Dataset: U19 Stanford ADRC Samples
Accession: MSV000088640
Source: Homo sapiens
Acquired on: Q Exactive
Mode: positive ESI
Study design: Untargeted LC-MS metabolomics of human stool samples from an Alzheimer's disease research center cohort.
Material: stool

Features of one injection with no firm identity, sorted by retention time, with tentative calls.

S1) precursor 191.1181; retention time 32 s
strong (>30%): 160.0758 [C10H10NO+ loss of CH5N]
medium (5-30%): 161.0791 157.0861 148.0759 [C9H10NO+ loss of C2H5N] 139.0757
[M+H]+ of C11H14N2O, probably N-Methylserotonin, CNCCc1c[nH]c2ccc(O)cc12.
Candidates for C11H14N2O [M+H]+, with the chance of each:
  N-Methylserotonin, CNCCc1c[nH]c2ccc(O)cc12 0.77
  other 0.23

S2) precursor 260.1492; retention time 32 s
strong (>30%): 242.1500 86.0966 [C5H12N+ loss of C7H10O5]
medium (5-30%): 243.1341 197.1290 196.1449 185.1288 157.1337 148.0606 [C5H10NO4+ loss of C7H12O] 143.1182 132.1022 [C6H14NO2+ loss of C6H8O3] 129.0661 84.0445 [C4H6NO+ loss of C8H16O4] 83.0605
weak (<5%): 243.1531 214.1444 [C11H20NO3+ loss of CH2O2] 87.0999 69.0702 [C5H9+ loss of C7H13NO5]
Ion formula probably C12H22NO5+.

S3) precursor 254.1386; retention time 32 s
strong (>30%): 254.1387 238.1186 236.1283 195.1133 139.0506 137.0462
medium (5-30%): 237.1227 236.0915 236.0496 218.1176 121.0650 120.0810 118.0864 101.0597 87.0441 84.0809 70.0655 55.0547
Ion formula C13H20NO4+; adduct and structure open. A better scan would help confirm this.

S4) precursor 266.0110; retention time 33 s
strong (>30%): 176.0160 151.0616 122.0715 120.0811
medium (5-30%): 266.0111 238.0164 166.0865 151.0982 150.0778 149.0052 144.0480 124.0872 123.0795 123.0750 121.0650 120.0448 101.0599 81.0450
Precursor loses CO to 238.0164.

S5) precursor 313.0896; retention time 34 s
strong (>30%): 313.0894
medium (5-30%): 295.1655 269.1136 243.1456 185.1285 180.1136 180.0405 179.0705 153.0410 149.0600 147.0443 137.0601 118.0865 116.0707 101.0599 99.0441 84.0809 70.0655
By mass alone: 118.0865 C5H12NO2+, 116.0707 C5H10NO2+, 101.0599 C5H9O2+, 99.0441 C5H7O2+, 84.0809 C5H10N+, 70.0655 C4H8N+. Possible markers: 84.0809 (lysine or pipecolate immonium), 70.0655 (proline immonium).

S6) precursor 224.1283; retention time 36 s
strong (>30%): 224.1283 [C12H18NO3+ (precursor)] 165.0548 [C9H9O3+ loss of C3H9N] 163.0965 123.0918 103.0391 [C4H7O3+ loss of C8H11N] 101.0598 [C5H9O2+ loss of C7H9NO] 87.0441 [C4H7O2+ loss of C8H11NO]
medium (5-30%): 209.1021 178.0865 [C10H12NO2+ loss of C2H6O] 141.9588 126.0552 [C6H8NO2+ loss of C6H10O] 121.0650 [C8H9O+ loss of C4H9NO2] 113.9639 93.0700 [C7H9+ loss of C5H9NO3] 89.0599 77.0600 [C3H9O2+ loss of C9H9NO] 58.0656 [C3H8N+ loss of C9H10O3] 55.0547 [C4H7+ loss of C8H11NO3]
Ion formula probably C12H18NO3+.

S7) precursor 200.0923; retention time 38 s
strong (>30%): 200.0920 [C9H14NO4+ (precursor)] 154.0864 [C8H12NO2+ loss of CH2O2] 142.0865 [C7H12NO2+ loss of C2H2O2] 131.9745
medium (5-30%): 182.0816 [C9H12NO3+ loss of H2O] 165.0912 159.9692 158.9615 156.1020 [C8H14NO2+ loss of CO2] 155.0900 155.0705 [C8H11O3+ loss of CH3NO] 137.0600 [C8H9O2+ loss of CH5NO2] 128.9510 126.0917 [C7H12NO+ loss of C2H2O3] 124.0759 [C7H10NO+ loss of C2H4O3] 115.9795 97.0649 [C6H9O+ loss of C3H5NO3] 95.0492 [C6H7O+ loss of C3H7NO3]
Ion formula C9H14NO4+; adduct and structure open. A better scan would help confirm this.

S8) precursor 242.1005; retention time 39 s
strong (>30%): 242.1010 [C9H17NNaO5+ (precursor)]
medium (5-30%): 224.0909 197.1288 165.0911 153.0523 [C6H10NaO3+ loss of C3H7NO2] 142.0501 [C6H8NO3+ loss of C3H9NaO2] 141.1025 112.0871 112.0369 [C3H7NNaO2+ loss of C6H10O3] 101.0598 [C5H9O2+ loss of C4H8NNaO3] 86.0965 [C5H12N+ loss of C4H5NaO5] 84.0446 [C4H6NO+ loss of C5H11NaO4] 71.0495 [C4H7O+ loss of C5H10NNaO4] 70.0654 [C4H8N+ loss of C5H9NaO5] 55.0547 [C4H7+ loss of C5H10NNaO5]
weak (<5%): 225.1599 83.0493 [C5H7O+ loss of C4H10NNaO4] 58.0656 [C3H8N+ loss of C6H9NaO5]
Ion formula probably C9H17NNaO5+. A better scan would help confirm this.
Candidates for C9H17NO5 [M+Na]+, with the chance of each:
  pantothenic acid, CC(C)(CO)C(O)C(=O)NCCC(=O)O 0.20
  other 0.80

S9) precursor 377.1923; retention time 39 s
strong (>30%): 341.1710 [C16H25N2O6+ loss of 2 H2O] 293.1495 [C15H21N2O4+ loss of CH8O4] 216.1232 [C10H18NO4+ loss of C6H11NO4] 150.0916 [C9H12NO+]
medium (5-30%): 377.1923 [C16H29N2O8+ (precursor)] 359.1814 [C16H27N2O7+ loss of H2O] 342.1735 294.1526 242.1022 [C11H16NO5+ loss of C5H13NO3] 215.1396 [C10H19N2O3+ loss of C6H10O5] 198.1128 [C10H16NO3+ loss of C6H13NO5] 196.0972 [C10H14NO3+ loss of C6H15NO5] 180.1022 [C10H14NO2+ loss of C6H15NO6] 116.0709 [C5H10NO2+] 86.0966 [C5H12N+] 84.0809 [C5H10N+] 72.0810 [C4H10N+] 70.0655 [C4H8N+]
Ion C16H29N2O8+, likely [M+H]+ of C16H28N2O8; structure open.
Candidates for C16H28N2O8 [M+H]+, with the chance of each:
  CC(C)C(NCC(=O)C(O)C(O)C(O)CO)C(=O)N1CCCC1C(=O)O (in silico) 0.09
  CC(C)C(NCC1(O)OC(CO)C(O)C1O)C(=O)N1CCCC1C(=O)O (in silico) 0.05
  other 0.86

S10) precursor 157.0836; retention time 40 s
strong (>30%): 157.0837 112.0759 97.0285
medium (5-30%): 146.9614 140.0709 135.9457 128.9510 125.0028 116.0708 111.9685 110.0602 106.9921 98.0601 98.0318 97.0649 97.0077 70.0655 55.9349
By mass alone: 116.0708 C5H10NO2+, 112.0759 C6H10NO+, 110.0602 C6H8NO+, 98.0601 C5H8NO+, 97.0285 C5H5O2+.

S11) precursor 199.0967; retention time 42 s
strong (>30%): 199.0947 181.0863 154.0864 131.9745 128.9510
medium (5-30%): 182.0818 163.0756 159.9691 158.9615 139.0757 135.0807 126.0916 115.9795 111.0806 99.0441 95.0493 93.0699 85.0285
Ion formula C10H15O4+; adduct and structure open. Much of the strong signal is not assigned to this ion.

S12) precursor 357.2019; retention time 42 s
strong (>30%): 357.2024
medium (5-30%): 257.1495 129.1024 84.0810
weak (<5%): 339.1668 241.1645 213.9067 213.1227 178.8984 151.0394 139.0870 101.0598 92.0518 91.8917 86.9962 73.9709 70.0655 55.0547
By mass alone: 139.0870 C7H11N2O+, 129.1024 C6H13N2O+, 101.0598 C5H9O2+, 84.0810 C5H10N+, 70.0655 C4H8N+, 55.0547 C4H7+. Possible markers: 84.0810 (lysine or pipecolate immonium), 70.0655 (proline immonium). Tentative formulas, best first: C17H29N2O6+, score 0.25.

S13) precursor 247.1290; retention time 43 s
strong (>30%): 201.1239 [C9H17N2O3+ loss of CH2O2] 166.0865 [C9H12NO2+ loss of CH7NO3] 141.1026 [C7H13N2O+ loss of C3H6O4] 132.1022 [C6H14NO2+ loss of C4H5NO3] 88.0394 [C3H6NO2+ loss of C7H13NO3] 86.0966 [C5H12N+ loss of C5H7NO5]
medium (5-30%): 247.1291 [C10H19N2O5+ (precursor)] 229.1184 [C10H17N2O4+ loss of H2O] 224.9274 215.0892 212.0921 [C10H14NO4+ loss of H2O + NH3] 187.1082 [C8H15N2O3+ loss of C2H4O2] 184.0974 [C9H14NO3+ loss of CH5NO2] 183.1133 [C9H15N2O2+ loss of CH2O2 + H2O] 142.0866 [C7H12NO2+ loss of C3H7NO3] 116.0708 [C5H10NO2+ loss of C5H9NO3] 104.0530 69.0703 [C5H9+ loss of C5H10N2O5]
Ion C10H19N2O5+, likely [M+H]+ of C10H18N2O5; structure open. Likely class: Carboxylic acids and derivatives.
Candidates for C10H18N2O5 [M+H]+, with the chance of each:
  aspartylleucine, CC(C)CC(NC(=O)C(N)CC(=O)O)C(=O)O 0.30
  Asp-Ile, CCC(C)C(NC(=O)C(N)CC(=O)O)C(=O)O 0.23
  other 0.47

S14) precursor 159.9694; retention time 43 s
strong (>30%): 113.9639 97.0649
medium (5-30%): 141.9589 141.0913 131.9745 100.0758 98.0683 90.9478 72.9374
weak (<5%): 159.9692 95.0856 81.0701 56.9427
Reads as inorganic or metal-containing ion.

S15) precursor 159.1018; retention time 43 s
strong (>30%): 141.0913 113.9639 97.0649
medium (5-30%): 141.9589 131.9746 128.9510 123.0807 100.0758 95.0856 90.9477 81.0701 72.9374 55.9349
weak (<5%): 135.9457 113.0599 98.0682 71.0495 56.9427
Ion C8H15O3+, likely [M+H]+ of C8H14O3; structure open. Much of the strong signal is not assigned to this ion.
